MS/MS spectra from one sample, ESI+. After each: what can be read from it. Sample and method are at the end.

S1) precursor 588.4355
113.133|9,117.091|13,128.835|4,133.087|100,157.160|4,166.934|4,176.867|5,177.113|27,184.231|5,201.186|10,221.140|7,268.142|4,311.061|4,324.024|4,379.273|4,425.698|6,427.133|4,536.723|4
Tentatively CCCCCCCCOCCOCCOCCOCCOCCOCCOCCOCCOCCOCCO (C28H58O11, [M+NH4]+). Class: Organooxygen compounds. Estimated probability 0.58. Elutes at 4.4 min.
Possible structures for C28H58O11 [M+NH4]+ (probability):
- CCCCCCCCOCCOCCOCCOCCOCCOCCOCCOCCOCCOCCO: 58%
- CCCCC(CC)COCCOCCOCCOCCOCCOCCOCCOCCOCCOCCO: 5%
- not listed: 37%
Peak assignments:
- 113.133 = C8H17+
- 117.091 = C6H13O2+
- 133.087 = C6H13O3+
- 157.160 = C10H21O+
- 177.113 = C8H17O4+
- 201.186 = C12H25O2+
- 221.140 = C10H21O5+

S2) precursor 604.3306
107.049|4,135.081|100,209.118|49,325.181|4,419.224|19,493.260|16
[M+NH4]+ of C36H42O7, probably CC(C)(c1ccc(O)cc1)c1ccc(OCC(O)COc2ccc(C(C)(C)c3ccc(OCC(O)CO)cc3)cc2)cc1. Class: Benzene and substituted derivatives. Estimated probability 0.75. Elutes at 4.4 min.
Possible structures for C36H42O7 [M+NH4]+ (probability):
- CC(C)(c1ccc(O)cc1)c1ccc(OCC(O)COc2ccc(C(C)(C)c3ccc(OCC(O)CO)cc3)cc2)cc1: 75%
- CC(C)(c1ccc(OCC(O)CO)cc1)c1ccc(Oc2ccc(C(C)(C)c3ccc(OCC(O)CO)cc3)cc2)cc1: 4%
- not listed: 21%
Peak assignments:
- 135.081 = C9H11O+ (piece *C(C)(C)c1ccc(O)cc1)
- 209.118 = C12H17O3+ (piece *C(C)(C)c1ccc(OCC(O)CO)cc1)
- 325.181 = C21H25O3+
- 419.224 = C27H31O4+
- 493.260 = C30H37O6+

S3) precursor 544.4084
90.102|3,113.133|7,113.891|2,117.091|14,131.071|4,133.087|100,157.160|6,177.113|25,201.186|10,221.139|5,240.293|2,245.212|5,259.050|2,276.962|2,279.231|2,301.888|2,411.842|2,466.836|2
Tentatively CCCCCCCCOCCOCCOCCOCCOCCOCCOCCOCCOCCO (C26H54O10, [M+NH4]+). Class: Organooxygen compounds. Estimated probability 0.55. Elutes at 4.5 min.
Possible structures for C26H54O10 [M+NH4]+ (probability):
- CCCCCCCCOCCOCCOCCOCCOCCOCCOCCOCCOCCO: 55%
- CCCCC(CC)COCCOCCOCCOCCOCCOCCOCCOCCOCCO: 6%
- not listed: 39%
Peak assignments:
- 113.133 = C8H17+
- 117.091 = C6H13O2+
- 131.071 = C6H11O3+
- 133.087 = C6H13O3+
- 157.160 = C10H21O+
- 177.113 = C8H17O4+
- 201.186 = C12H25O2+
- 221.139 = C10H21O5+
- 245.212 = C14H29O3+

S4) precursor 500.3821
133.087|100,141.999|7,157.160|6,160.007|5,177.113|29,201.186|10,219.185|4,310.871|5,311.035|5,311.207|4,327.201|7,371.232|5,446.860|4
Tentatively CCCCCCCCOCCOCCOCCOCCOCCOCCOCCOCCO (C24H50O9, [M+NH4]+). Class: Organooxygen compounds. Estimated probability 0.64. Elutes at 4.5 min.
Possible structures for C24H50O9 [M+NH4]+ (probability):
- CCCCCCCCOCCOCCOCCOCCOCCOCCOCCOCCO: 64%
- CCCCCCCCC(O)COCCOCCOCCOCCOCCOCCOCCO: 3%
- not listed: 33%
Peak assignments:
- 133.087 = C6H13O3+
- 157.160 = C10H21O+
- 177.113 = C8H17O4+
- 201.186 = C12H25O2+
- 311.207 = C14H31O7+

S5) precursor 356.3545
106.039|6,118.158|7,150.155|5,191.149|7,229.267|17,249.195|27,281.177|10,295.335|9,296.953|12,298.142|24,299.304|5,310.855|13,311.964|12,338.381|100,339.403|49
Tentative composition C22H46NO2+. Much of the strong signal is not assigned to this ion. Elutes at 4.6 min.

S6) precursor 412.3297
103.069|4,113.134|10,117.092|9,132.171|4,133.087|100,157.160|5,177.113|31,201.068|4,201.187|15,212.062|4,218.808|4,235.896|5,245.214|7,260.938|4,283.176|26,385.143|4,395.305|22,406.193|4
Tentatively CCCCCCCCOCCOCCOCCOCCOCCOCCO (C20H42O7, [M+NH4]+). Class: Organooxygen compounds. Estimated probability 0.52. Elutes at 4.6 min.
Possible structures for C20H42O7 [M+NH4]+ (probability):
- CCCCCCCCOCCOCCOCCOCCOCCOCCO: 52%
- not listed: 48%
Peak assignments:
- 113.134 = C8H17+
- 117.092 = C6H13O2+
- 133.087 = C6H13O3+
- 157.160 = C10H21O+
- 177.113 = C8H17O4+
- 201.187 = C12H25O2+
- 283.176 = C12H27O7+

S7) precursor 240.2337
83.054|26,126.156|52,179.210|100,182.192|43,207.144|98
Tentative composition C15H30NO+. A better scan would help confirm this. Much of the strong signal is not assigned to this ion. Elutes at 4.8 min.

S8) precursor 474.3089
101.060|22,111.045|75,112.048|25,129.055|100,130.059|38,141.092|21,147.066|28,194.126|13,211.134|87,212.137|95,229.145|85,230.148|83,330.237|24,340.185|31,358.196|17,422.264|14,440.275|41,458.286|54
Tentative composition C24H44NO8+. Elutes at 4.8 min.

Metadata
Organism: Homo sapiens
Instrument: LTQ Orbitrap Velos
Time: 48 h
Material: cells
Treatment: viral protein NSP8 plasmid
Strain: HEK293T
Project: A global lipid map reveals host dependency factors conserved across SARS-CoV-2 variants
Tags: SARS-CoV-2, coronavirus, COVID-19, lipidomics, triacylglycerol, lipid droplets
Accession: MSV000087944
